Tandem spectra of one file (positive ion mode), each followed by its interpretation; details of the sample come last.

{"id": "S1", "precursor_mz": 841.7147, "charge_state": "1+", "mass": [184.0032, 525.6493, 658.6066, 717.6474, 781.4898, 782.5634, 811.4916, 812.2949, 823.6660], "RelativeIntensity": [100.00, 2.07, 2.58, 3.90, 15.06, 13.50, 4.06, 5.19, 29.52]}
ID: Best ion formula, uncertain: C49H98N2O6P+. A better scan would help confirm this. Retention time: 1452 s.

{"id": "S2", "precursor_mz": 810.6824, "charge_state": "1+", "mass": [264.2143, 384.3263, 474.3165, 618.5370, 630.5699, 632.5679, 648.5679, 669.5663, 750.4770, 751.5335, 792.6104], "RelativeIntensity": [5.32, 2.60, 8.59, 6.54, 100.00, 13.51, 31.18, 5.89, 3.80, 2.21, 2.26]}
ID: Ion formula C48H92NO8+; adduct and structure open. A better scan would help confirm this. Retention time: 1452 s.

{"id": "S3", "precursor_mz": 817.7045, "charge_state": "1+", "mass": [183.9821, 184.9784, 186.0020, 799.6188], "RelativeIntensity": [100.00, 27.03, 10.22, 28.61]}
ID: Best ion formula, uncertain: C47H96N2O6P+. The selected precursor is its M+2 isotope peak. Retention time: 1456 s.

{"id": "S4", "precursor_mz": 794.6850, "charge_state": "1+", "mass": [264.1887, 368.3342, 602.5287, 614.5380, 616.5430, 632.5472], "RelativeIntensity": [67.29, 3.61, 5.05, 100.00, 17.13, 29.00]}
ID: Ion formula C48H92NO7+; adduct and structure open. A better scan would help confirm this. Retention time: 1465 s.

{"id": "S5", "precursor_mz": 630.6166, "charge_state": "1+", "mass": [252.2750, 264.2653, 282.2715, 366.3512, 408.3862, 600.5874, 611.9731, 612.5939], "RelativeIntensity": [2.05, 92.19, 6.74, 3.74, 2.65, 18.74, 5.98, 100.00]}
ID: Best ion formula, uncertain: C42H80NO2+. Much of the strong signal is not assigned to this ion. Retention time: 1467 s.

{"id": "S6", "precursor_mz": 837.6799, "charge_state": "1+", "mass": [146.9819, 614.6228, 632.6350, 654.6161, 778.6086, 837.6859], "RelativeIntensity": [11.64, 2.64, 2.32, 100.00, 37.13, 5.61], "ann": ["C2H5NaO4P+", "", "", "C42H81NNaO2+ (C5H14NO4P lost)", "C44H86NNaO6P+ (C3H9N lost)", "C47H95N2NaO6P+ (precursor)"]}
ID: Probably SM 42:1;O2, C47H95N2O6P, as [M+Na]+. Confidence 0.83. Retention time: 1467 s.

{"id": "S7", "precursor_mz": 794.6859, "charge_state": "1+", "mass": [264.2417, 368.3813, 602.5848, 614.5862, 616.6241, 632.6083, 669.6631, 670.6437], "RelativeIntensity": [66.31, 3.72, 5.83, 100.00, 17.40, 30.57, 10.69, 4.21], "ann": ["", "", "", "C41H76NO2+ (C7H16O5 lost)", "", "", "", ""]}
ID: Probably HexCer 42:1;O2, C48H93NO8, as [M+H-H2O]+. A better scan would help confirm this. Confidence 0.86. Retention time: 1474 s.

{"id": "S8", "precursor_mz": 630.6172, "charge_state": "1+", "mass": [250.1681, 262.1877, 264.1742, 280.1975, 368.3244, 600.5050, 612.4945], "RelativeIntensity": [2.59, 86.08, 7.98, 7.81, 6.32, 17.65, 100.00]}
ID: Ion formula C42H80NO2+; adduct and structure open. A better scan would help confirm this. Much of the strong signal is not assigned to this ion. Retention time: 1476 s.

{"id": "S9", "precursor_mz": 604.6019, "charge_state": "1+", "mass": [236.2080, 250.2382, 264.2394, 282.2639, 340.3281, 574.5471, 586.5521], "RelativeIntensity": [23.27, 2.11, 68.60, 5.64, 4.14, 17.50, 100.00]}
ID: Ion formula C40H78NO2+; adduct and structure open. A better scan would help confirm this. Much of the strong signal is not assigned to this ion. Retention time: 1476 s.

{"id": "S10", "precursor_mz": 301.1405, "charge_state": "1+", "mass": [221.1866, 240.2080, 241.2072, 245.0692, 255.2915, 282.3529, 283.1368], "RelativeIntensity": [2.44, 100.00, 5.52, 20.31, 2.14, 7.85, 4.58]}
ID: Best ion formula, uncertain: C16H22NaO4+. A better scan would help confirm this. Much of the strong signal is not assigned to this ion. Retention time: 1478 s.

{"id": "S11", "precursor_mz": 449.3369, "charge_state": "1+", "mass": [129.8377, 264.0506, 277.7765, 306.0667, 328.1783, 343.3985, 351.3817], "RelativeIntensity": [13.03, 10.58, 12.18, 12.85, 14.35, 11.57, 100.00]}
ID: Best ion formula, uncertain: C26H45N2O4+. A better scan would help confirm this. Retention time: 1488 s.

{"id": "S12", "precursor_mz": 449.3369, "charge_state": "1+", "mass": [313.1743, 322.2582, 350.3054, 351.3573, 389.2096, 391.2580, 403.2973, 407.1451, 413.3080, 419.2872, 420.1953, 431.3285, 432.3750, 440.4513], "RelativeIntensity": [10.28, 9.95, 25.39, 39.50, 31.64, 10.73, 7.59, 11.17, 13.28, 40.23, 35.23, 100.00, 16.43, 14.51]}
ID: Best ion formula, uncertain: C26H45N2O4+. Retention time: 1488 s.

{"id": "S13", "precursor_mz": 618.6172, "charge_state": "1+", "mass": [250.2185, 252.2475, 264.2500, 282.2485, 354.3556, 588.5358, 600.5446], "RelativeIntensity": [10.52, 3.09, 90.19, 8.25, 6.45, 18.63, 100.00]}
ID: Ion formula C41H80NO2+; adduct and structure open. A better scan would help confirm this. Much of the strong signal is not assigned to this ion. Retention time: 1492 s.

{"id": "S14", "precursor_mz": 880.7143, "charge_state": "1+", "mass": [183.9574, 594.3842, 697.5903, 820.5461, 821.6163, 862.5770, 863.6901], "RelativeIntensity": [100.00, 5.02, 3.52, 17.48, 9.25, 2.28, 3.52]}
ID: Best ion formula, uncertain: C52H99NO7P+. A better scan would help confirm this. Retention time: 1495 s.

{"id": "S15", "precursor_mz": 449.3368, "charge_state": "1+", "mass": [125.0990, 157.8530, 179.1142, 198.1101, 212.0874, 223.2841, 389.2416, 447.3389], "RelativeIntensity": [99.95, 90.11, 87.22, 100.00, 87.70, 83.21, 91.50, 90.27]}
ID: Best ion formula, uncertain: C26H45N2O4+. A better scan would help confirm this. Retention time: 1498 s.

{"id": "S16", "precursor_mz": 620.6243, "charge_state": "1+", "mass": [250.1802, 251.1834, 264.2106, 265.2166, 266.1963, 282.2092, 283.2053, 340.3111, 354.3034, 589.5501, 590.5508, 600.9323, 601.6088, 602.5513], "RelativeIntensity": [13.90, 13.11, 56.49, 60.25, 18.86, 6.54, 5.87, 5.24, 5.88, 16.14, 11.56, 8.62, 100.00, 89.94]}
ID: Best ion formula, uncertain: C41H80NO2+. The selected precursor is its M+2 isotope peak. Retention time: 1500 s.

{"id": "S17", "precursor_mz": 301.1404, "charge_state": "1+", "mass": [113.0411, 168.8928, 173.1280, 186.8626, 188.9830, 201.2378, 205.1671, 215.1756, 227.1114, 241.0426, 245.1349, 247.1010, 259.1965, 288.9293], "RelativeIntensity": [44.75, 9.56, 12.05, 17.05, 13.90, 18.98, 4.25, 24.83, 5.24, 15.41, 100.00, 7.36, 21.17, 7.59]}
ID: Best ion formula, uncertain: C16H22NaO4+. A better scan would help confirm this. Much of the strong signal is not assigned to this ion. Retention time: 1501 s.

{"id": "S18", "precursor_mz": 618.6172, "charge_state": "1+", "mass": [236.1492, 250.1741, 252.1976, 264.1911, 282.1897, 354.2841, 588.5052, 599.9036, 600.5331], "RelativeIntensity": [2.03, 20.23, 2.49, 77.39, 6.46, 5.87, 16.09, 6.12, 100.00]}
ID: Ion formula C41H80NO2+; adduct and structure open. A better scan would help confirm this. Much of the strong signal is not assigned to this ion. Retention time: 1502 s.

{"id": "S19", "precursor_mz": 607.5650, "charge_state": "1+", "mass": [95.0853, 97.1010, 109.1011, 111.1168, 123.1169, 137.1325, 151.1482, 249.2578, 267.2684, 284.2946, 340.3582, 439.2015, 495.2660, 607.5649], "RelativeIntensity": [39.36, 19.91, 29.37, 11.42, 18.30, 8.91, 3.84, 4.39, 15.34, 2.78, 3.20, 2.76, 12.48, 100.00], "ann": ["C7H11+", "C7H13+", "C8H13+", "C8H15+", "C9H15+", "C10H17+", "C11H19+", "C18H33+", "C18H35O+", "", "", "", "", "C39H75O4+ (precursor)"]}
ID: Likely formula C39H76O5 ([M+H-H2O]+, ion C39H75O4+). Likely class: Glycerolipids. Confidence 0.76. Retention time: 1504 s.

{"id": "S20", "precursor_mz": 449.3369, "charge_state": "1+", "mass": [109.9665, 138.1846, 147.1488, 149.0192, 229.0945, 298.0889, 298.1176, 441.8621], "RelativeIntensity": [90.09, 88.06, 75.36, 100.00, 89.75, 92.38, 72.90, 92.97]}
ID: Best ion formula, uncertain: C26H45N2O4+. A better scan would help confirm this. Retention time: 1508 s.

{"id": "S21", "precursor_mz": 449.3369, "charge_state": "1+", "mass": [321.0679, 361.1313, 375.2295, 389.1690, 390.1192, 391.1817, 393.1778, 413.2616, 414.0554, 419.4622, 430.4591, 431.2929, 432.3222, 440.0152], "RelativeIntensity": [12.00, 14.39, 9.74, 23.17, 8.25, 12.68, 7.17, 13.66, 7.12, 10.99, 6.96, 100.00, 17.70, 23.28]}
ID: Best ion formula, uncertain: C26H45N2O4+. A better scan would help confirm this. Much of the strong signal is not assigned to this ion. Retention time: 1509 s.

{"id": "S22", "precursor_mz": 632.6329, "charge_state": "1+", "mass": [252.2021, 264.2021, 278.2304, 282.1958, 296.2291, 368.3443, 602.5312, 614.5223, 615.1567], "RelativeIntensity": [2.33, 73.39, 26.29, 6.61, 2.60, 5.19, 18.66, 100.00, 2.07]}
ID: Likely inorganic or metal-containing ion. Confidence 0.80. Retention time: 1509 s.

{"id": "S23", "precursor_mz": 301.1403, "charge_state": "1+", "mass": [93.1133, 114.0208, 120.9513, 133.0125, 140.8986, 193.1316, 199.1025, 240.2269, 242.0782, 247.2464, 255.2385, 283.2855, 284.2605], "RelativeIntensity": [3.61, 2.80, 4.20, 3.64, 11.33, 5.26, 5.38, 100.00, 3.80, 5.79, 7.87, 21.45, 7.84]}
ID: Best ion formula, uncertain: C16H22NaO4+. A better scan would help confirm this. Much of the strong signal is not assigned to this ion. Retention time: 1511 s.

{"id": "S24", "precursor_mz": 634.6478, "charge_state": "1+", "mass": [252.2690, 253.2727, 264.2691, 265.2723, 266.2843, 267.2882, 268.3000, 282.2796, 283.2828, 284.2957, 368.3893, 369.3924, 616.6398, 617.6440], "RelativeIntensity": [9.14, 9.77, 67.63, 75.78, 100.00, 4.28, 11.52, 15.04, 17.18, 14.88, 37.33, 4.47, 55.47, 5.16], "ann": ["C17H34N+", "", "C18H34N+", "", "C18H36N+", "", "C18H38N+", "C18H36NO+", "", "C18H38NO+", "C24H50NO+", "", "C42H82NO+ (H2O lost)", ""]}
ID: Best ion formula, uncertain: C42H84NO2+. A better scan would help confirm this. Confidence 0.74. Retention time: 1514 s.

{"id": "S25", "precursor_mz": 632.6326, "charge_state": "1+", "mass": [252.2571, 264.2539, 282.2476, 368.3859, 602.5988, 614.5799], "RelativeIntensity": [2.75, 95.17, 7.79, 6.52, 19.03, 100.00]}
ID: Best ion formula, uncertain: C42H82NO2+. A better scan would help confirm this. Much of the strong signal is not assigned to this ion. Retention time: 1517 s.

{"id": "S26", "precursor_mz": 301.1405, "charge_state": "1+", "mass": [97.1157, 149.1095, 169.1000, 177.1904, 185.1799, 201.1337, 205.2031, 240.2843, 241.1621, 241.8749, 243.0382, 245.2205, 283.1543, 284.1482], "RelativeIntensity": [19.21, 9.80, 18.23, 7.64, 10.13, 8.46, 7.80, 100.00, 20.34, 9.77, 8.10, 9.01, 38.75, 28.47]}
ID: Best ion formula, uncertain: C16H22NaO4+. A better scan would help confirm this. Much of the strong signal is not assigned to this ion. Retention time: 1522 s.

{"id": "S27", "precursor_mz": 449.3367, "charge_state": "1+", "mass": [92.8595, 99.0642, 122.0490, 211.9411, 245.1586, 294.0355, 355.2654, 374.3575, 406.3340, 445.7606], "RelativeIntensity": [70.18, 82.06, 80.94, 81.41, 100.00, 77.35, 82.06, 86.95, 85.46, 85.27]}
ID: Best ion formula, uncertain: C26H45N2O4+. A better scan would help confirm this. Retention time: 1525 s.

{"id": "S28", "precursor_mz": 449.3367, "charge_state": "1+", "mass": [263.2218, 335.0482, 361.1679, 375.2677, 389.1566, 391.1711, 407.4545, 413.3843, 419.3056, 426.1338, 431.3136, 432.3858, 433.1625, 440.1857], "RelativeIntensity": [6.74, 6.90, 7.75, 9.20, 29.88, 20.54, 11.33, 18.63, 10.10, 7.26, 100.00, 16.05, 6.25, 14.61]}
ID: Best ion formula, uncertain: C26H45N2O4+. A better scan would help confirm this. Much of the strong signal is not assigned to this ion. Retention time: 1526 s.

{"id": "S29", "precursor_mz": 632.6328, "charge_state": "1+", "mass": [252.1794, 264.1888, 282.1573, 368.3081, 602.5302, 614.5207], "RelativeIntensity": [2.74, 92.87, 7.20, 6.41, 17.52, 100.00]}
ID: Likely inorganic or metal-containing ion. A better scan would help confirm this. Confidence 0.78. Retention time: 1528 s.

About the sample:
Sample origin: Homo sapiens
MS platform: LTQ Velos ETD
Material: blood plasma
Clinical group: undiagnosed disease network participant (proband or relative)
Method: LC-MS/MS lipidomics positive mode
Dataset: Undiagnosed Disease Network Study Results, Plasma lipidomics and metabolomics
